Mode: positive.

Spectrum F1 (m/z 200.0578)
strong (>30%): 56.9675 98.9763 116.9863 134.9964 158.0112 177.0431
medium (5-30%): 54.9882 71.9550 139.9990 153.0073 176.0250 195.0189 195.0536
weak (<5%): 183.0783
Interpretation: Likely calcium adduct ion: CaC7H14NO3+. Elutes at 0.2 min.

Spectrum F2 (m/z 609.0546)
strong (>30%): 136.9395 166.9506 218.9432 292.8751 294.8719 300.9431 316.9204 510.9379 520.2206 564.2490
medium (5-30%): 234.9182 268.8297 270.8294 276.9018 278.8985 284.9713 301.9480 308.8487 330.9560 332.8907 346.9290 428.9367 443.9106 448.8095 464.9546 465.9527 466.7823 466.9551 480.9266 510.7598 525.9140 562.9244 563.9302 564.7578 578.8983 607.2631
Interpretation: Likely inorganic or metal-containing ion. A better scan would help confirm this. Elutes at 0.4 min.

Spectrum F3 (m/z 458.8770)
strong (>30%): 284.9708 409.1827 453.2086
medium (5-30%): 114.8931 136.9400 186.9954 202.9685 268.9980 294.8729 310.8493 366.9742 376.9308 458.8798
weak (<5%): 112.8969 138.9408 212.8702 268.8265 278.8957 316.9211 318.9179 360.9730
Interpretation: Likely inorganic or metal-containing ion. A better scan would help confirm this. Elutes at 0.4 min.

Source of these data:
Run type: pooled QC
Dataset: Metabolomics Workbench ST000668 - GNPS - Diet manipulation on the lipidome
